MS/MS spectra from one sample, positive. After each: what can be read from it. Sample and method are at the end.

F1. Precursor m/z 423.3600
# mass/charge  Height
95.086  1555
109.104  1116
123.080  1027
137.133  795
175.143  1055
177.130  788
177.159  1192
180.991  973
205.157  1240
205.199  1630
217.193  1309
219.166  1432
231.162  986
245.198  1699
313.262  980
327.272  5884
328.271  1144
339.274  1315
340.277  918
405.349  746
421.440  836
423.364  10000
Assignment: Ion formula probably C30H47O+. A better scan would help confirm this. Eluted at 503 s.

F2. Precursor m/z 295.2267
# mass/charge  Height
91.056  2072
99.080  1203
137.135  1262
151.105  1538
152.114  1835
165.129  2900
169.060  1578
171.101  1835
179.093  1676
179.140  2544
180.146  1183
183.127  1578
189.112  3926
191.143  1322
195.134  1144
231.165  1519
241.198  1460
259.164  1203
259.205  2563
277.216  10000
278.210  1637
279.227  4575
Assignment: Losses from the precursor: H2O to 277.216, 2 H2O to 259.205. No confident formula. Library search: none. Eluted at 502 s.

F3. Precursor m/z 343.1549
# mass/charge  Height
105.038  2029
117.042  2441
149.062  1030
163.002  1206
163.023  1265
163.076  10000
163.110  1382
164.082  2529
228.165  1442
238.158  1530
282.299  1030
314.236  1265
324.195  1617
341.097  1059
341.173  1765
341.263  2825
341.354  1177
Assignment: [M+H]+ of C20H22O5; best candidate, uncertain: Di(propylene glycol) dibenzoate, CC(COCC(C)OC(=O)c1ccccc1)OC(=O)c1ccccc1. Much of the strong signal is not assigned to this ion. Eluted at 531 s.

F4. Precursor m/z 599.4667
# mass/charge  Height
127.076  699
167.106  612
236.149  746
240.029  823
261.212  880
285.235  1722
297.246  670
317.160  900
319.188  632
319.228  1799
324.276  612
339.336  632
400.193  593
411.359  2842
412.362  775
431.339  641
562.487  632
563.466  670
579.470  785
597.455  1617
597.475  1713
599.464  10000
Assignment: Ion formula probably C38H63O5+. A better scan would help confirm this. Eluted at 549 s.

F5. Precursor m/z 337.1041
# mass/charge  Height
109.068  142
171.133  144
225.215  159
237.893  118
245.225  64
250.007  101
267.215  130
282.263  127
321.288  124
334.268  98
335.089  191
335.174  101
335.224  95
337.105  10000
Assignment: The ion is C18H18NaO5+. Another ion of the same compound would help confirm this. Eluted at 518 s.

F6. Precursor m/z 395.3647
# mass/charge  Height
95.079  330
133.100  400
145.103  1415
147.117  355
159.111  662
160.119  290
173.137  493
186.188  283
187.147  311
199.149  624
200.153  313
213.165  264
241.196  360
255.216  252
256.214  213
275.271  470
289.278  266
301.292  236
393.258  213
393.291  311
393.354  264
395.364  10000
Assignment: Ion formula probably C29H47+. Eluted at 508 s.

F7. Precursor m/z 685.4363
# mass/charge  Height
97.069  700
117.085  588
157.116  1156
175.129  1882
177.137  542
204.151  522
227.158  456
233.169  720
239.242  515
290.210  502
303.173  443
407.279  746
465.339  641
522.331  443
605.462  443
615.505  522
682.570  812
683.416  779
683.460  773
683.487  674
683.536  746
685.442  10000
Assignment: The ion is C42H63NaO4P+. Another ion of the same compound would help confirm this. Eluted at 519 s.

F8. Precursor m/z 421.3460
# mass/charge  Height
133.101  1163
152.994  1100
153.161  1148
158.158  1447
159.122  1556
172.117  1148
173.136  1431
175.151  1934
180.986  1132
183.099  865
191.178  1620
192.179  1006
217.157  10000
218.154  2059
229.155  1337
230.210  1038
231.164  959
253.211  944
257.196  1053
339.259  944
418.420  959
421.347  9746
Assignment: Ion formula probably C30H45O+. A better scan would help confirm this. Eluted at 521 s.

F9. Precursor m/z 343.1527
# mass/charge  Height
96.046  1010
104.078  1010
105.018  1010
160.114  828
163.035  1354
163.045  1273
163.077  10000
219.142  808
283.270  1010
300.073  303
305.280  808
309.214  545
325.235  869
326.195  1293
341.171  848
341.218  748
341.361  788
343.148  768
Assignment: [M+H]+ of C20H22O5; best candidate, uncertain: Di(propylene glycol) dibenzoate, CC(COCC(C)OC(=O)c1ccccc1)OC(=O)c1ccccc1. A better scan would help confirm this. (p = 0.66). Eluted at 567 s.
Candidates for C20H22O5 [M+H]+, with the chance of each: Di(propylene glycol) dibenzoate, CC(COCC(C)OC(=O)c1ccccc1)OC(=O)c1ccccc1: 66% | 2-(2-benzoyloxypropoxy)propyl benzoate, CC(COC(=O)c1ccccc1)OCC(C)OC(=O)c1ccccc1: 8% | 3-(3-benzoyloxypropoxy)propyl benzoate, O=C(OCCCOCCCOC(=O)c1ccccc1)c1ccccc1: 8% | not listed: 18%
Peak formulas, by exact mass: 163.077 C10H11O2+ | 105.018 C3H5O4+

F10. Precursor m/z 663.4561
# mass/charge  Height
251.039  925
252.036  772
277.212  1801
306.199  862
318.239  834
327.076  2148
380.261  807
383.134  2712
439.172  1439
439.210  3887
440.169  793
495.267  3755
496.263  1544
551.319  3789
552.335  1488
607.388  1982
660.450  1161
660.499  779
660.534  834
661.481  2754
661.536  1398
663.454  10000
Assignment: The ion is C42H64O4P+. A better scan would help confirm this. Eluted at 521 s.

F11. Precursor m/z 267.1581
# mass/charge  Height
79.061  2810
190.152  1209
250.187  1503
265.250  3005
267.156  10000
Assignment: Ion formula probably C13H24NaO4+. A better scan would help confirm this. Eluted at 524 s.

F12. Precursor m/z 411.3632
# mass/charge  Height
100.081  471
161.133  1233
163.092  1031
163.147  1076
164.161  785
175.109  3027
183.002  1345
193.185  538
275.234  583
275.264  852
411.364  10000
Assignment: Ion formula probably C29H47O+. A better scan would help confirm this. Eluted at 577 s.

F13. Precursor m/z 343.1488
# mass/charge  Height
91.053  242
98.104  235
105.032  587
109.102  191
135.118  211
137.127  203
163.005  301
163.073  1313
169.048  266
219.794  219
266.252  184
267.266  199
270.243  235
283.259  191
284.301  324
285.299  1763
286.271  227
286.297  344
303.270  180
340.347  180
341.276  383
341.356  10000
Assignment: Ion formula probably C20H23O5+. A better scan would help confirm this. Much of the strong signal is not assigned to this ion. Eluted at 510 s.

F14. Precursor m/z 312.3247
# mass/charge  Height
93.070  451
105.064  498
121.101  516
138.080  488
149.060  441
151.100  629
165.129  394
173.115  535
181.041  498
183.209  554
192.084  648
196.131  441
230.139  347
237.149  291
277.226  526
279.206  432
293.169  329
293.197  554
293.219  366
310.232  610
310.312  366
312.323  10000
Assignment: Ion formula probably C20H42NO+. A better scan would help confirm this. Eluted at 509 s.

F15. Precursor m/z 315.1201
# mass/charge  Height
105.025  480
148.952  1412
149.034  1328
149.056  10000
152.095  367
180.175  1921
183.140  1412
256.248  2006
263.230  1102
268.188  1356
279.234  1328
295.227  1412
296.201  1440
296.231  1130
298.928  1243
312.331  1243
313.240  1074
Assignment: Ion formula probably C16H20NaO5+. A better scan would help confirm this. Much of the strong signal is not assigned to this ion. Eluted at 518 s.

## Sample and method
Source given for the study: environmental samples
Instrument: maXis
Study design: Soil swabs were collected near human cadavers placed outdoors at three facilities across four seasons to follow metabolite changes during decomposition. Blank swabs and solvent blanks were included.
Sample: treatment: cadaver decomposition; setting: semi-arid steppe facility; material: soil swab near human cadaver; method: reverse phase C18, positive ESI, maXis II
Data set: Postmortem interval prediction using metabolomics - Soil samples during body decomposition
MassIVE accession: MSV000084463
